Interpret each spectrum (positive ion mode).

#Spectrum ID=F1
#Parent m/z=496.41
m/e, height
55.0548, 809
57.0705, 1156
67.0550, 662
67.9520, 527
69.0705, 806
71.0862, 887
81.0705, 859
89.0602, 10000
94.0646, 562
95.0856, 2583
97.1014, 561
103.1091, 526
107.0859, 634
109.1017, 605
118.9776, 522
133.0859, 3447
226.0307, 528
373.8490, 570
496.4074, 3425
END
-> Small ions: 109.1017 C8H13+, 107.0859 C8H11+, 97.1014 C7H13+, 95.0856 C7H11+, 94.0646 C6H8N+, 89.0602 C4H9O2+, 81.0705 C6H9+, 71.0862 C5H11+, 69.0705 C5H9+, 57.0705 C4H9+, 55.0548 C4H7+. Possible markers: 89.0602 (polyethylene glycol unit). RT 8.1 min.

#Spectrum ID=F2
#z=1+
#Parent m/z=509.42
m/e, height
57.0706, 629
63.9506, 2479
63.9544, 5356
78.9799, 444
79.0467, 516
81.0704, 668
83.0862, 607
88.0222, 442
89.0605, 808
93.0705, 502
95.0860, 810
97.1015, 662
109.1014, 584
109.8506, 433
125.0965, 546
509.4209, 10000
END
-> Small ions: 125.0965 C8H13O+, 109.1014 C8H13+, 97.1015 C7H13+, 95.0860 C7H11+, 93.0705 C7H9+, 83.0862 C6H11+, 81.0704 C6H9+. RT 8.4 min.

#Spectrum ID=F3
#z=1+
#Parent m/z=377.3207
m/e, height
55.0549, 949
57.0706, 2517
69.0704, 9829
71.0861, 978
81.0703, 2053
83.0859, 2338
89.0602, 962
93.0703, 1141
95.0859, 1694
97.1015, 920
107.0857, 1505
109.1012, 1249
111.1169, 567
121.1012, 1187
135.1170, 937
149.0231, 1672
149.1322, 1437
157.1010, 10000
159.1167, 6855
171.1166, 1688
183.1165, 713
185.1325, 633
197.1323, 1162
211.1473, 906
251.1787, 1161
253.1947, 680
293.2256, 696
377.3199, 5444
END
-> Small ions: 171.1166 C13H15+, 159.1167 C12H15+, 157.1010 C12H13+, 149.1322 C11H17+, 111.1169 C8H15+, 109.1012 C8H13+, 107.0857 C8H11+, 97.1015 C7H13+, 95.0859 C7H11+, 93.0703 C7H9+, 89.0602 C4H9O2+, 83.0859 C6H11+, 81.0703 C6H9+, 71.0861 C5H11+, 69.0704 C5H9+. RT 8.2 min.

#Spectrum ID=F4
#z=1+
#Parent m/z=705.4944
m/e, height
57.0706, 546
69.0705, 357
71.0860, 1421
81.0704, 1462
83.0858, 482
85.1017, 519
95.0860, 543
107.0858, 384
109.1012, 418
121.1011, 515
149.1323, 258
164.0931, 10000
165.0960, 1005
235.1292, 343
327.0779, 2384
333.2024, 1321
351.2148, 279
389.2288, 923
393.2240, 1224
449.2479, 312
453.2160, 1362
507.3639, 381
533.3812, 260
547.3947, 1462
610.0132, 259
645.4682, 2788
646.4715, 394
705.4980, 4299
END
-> Small ions: 164.0931 C7H10N5+, 95.0860 C7H11+, 85.1017 C6H13+, 81.0704 C6H9+, 71.0860 C5H11+. RT 8.4 min.

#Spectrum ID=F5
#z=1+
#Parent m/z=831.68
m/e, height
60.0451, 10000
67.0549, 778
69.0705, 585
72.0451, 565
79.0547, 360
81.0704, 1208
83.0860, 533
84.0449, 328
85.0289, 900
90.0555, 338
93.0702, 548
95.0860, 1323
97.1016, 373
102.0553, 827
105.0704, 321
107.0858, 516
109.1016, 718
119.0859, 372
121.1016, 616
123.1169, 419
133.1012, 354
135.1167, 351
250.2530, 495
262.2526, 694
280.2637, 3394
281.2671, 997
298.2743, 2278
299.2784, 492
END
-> Small ions: 109.1016 C8H13+, 107.0858 C8H11+, 102.0553 C4H8NO2+, 95.0860 C7H11+, 93.0702 C7H9+, 85.0289 C4H5O2+, 83.0860 C6H11+, 81.0704 C6H9+, 72.0451 C3H6NO+, 69.0705 C5H9+, 67.0549 C5H7+. RT 8.1 min.

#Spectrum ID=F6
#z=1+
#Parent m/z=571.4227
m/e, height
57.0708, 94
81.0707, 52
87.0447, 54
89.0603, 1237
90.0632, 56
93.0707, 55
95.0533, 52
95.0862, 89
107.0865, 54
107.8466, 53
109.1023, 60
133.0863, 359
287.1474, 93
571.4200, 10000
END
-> Small ions: 95.0862 C7H11+, 89.0603 C4H9O2+. Possible markers: 89.0603 (polyethylene glycol unit). RT 8.4 min.

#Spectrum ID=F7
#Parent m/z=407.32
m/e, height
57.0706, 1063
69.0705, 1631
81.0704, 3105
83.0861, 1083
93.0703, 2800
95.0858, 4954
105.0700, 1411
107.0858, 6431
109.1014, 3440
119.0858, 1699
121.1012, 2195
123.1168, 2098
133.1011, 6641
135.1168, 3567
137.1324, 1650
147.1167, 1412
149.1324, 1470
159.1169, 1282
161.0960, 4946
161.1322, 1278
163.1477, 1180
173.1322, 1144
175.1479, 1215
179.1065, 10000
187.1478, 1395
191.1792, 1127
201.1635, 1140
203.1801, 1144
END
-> Small ions: 173.1322 C13H17+, 163.1477 C12H19+, 161.1322 C12H17+, 159.1169 C12H15+, 149.1324 C11H17+, 147.1167 C11H15+, 137.1324 C10H17+, 123.1168 C9H15+, 119.0858 C9H11+, 109.1014 C8H13+, 107.0858 C8H11+, 105.0700 C8H9+, 95.0858 C7H11+, 93.0703 C7H9+, 83.0861 C6H11+, 81.0704 C6H9+, 69.0705 C5H9+. RT 8.3 min.

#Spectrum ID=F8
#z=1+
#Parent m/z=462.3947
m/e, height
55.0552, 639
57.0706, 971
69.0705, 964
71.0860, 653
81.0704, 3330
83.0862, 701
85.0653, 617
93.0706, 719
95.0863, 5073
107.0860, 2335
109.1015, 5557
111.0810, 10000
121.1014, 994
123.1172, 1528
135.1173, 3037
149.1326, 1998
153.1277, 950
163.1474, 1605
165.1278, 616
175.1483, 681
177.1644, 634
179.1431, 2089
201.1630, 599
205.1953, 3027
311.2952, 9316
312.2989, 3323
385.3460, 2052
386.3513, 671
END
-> Small ions: 165.1278 C11H17O+, 153.1277 C10H17O+, 149.1326 C11H17+, 123.1172 C9H15+, 111.0810 C7H11O+, 109.1015 C8H13+, 107.0860 C8H11+, 85.0653 C5H9O+, 81.0704 C6H9+, 71.0860 C5H11+, 69.0705 C5H9+. RT 8.5 min.

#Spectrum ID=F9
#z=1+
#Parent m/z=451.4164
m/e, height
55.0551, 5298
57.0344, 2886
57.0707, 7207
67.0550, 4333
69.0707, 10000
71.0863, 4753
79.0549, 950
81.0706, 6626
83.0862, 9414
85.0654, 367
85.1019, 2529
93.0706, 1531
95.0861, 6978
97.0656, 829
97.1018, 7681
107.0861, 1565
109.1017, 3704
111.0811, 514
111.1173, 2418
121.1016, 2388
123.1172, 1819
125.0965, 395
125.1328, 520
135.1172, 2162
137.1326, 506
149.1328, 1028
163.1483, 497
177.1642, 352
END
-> Small ions: 149.1328 C11H17+, 137.1326 C10H17+, 125.1328 C9H17+, 123.1172 C9H15+, 111.1173 C8H15+, 111.0811 C7H11O+, 109.1017 C8H13+, 107.0861 C8H11+, 97.1018 C7H13+, 95.0861 C7H11+, 85.1019 C6H13+, 83.0862 C6H11+, 79.0549 C6H7+. RT 8.3 min.

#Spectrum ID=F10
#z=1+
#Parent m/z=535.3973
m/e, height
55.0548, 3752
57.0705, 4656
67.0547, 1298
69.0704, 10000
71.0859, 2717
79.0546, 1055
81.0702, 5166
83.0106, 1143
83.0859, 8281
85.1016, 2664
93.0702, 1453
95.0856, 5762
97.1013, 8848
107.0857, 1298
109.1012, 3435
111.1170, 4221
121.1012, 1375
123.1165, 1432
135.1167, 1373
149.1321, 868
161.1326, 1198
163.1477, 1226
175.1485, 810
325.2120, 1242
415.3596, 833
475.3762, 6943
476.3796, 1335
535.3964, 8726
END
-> Small ions: 161.1326 C12H17+, 149.1321 C11H17+, 123.1165 C9H15+, 111.1170 C8H15+, 109.1012 C8H13+, 107.0857 C8H11+, 97.1013 C7H13+, 95.0856 C7H11+, 93.0702 C7H9+, 85.1016 C6H13+, 83.0859 C6H11+, 81.0702 C6H9+, 79.0546 C6H7+, 71.0859 C5H11+, 69.0704 C5H9+, 67.0547 C5H7+, 57.0705 C4H9+, 55.0548 C4H7+. RT 8.3 min.

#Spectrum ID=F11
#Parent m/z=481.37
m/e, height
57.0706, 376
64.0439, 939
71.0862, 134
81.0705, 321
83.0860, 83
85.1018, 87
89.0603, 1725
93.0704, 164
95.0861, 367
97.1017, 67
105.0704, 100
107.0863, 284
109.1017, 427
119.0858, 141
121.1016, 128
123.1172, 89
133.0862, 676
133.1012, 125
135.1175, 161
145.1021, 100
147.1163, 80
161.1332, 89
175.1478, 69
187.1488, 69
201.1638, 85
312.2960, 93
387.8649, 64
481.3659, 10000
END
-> Small ions: 161.1332 C12H17+, 123.1172 C9H15+, 119.0858 C9H11+, 109.1017 C8H13+, 105.0704 C8H9+, 95.0861 C7H11+, 93.0704 C7H9+, 89.0603 C4H9O2+, 85.1018 C6H13+, 81.0705 C6H9+, 71.0862 C5H11+. Possible markers: 89.0603 (polyethylene glycol unit). RT 8.5 min.

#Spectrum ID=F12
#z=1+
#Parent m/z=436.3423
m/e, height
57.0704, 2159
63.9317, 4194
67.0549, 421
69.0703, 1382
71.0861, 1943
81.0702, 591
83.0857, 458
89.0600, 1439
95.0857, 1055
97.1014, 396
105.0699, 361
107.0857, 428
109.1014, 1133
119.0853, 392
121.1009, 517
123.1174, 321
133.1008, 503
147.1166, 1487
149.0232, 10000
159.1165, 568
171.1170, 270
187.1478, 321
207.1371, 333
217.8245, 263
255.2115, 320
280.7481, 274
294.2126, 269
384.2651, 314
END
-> Small ions: 159.1165 C12H15+, 147.1166 C11H15+, 109.1014 C8H13+, 95.0857 C7H11+, 89.0600 C4H9O2+, 81.0702 C6H9+, 71.0861 C5H11+, 69.0703 C5H9+, 57.0704 C4H9+. RT 8.3 min.

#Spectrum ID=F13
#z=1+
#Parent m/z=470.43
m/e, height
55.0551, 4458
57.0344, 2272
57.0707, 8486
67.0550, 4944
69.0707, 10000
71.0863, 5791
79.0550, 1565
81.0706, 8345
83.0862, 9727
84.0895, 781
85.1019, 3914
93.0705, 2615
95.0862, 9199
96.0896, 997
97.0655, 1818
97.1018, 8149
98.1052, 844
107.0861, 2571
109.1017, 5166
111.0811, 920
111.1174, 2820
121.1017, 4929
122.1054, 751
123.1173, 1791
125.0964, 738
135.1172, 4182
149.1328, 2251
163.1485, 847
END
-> Tentatively the lipid MG 26:1 (C29H56O4, [M+H]+). The selected precursor is its M+1 isotope peak. Confidence 0.51. RT 8.3 min.

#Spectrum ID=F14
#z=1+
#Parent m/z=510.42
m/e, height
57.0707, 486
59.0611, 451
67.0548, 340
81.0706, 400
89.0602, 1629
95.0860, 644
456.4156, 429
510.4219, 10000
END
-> Small ions: 95.0860 C7H11+, 89.0602 C4H9O2+, 67.0548 C5H7+. Possible markers: 89.0602 (polyethylene glycol unit). RT 8.3 min.

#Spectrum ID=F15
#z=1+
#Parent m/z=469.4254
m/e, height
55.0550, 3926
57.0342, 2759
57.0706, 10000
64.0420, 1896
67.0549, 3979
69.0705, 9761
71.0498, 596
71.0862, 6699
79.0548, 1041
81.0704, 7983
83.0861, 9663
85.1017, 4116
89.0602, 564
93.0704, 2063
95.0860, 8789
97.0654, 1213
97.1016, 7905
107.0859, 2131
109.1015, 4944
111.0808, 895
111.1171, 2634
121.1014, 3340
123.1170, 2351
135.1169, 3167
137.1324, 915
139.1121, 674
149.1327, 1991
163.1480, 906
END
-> Small ions: 163.1480 C12H19+, 149.1327 C11H17+, 139.1121 C9H15O+, 137.1324 C10H17+, 123.1170 C9H15+, 111.1171 C8H15+, 111.0808 C7H11O+, 109.1015 C8H13+, 107.0859 C8H11+, 97.1016 C7H13+, 97.0654 C6H9O+, 95.0860 C7H11+, 93.0704 C7H9+, 89.0602 C4H9O2+, 85.1017 C6H13+, 83.0861 C6H11+, 81.0704 C6H9+, 79.0548 C6H7+, 71.0862 C5H11+, 71.0498 C4H7O+, 69.0705 C5H9+, 67.0549 C5H7+. RT 8.2 min.

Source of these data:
Organism: Euphorbiaceae
Acquired on: Q-Exactive Plus
Preparation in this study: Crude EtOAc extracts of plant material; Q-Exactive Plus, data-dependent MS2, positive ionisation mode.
Material: plant crude extract
Method: Q-Exactive Plus, ddMS2, positive mode
Setting: New Caledonia
Extract: ethyl acetate
Study: New Caledonian Euphorbiaceae part1
Accession: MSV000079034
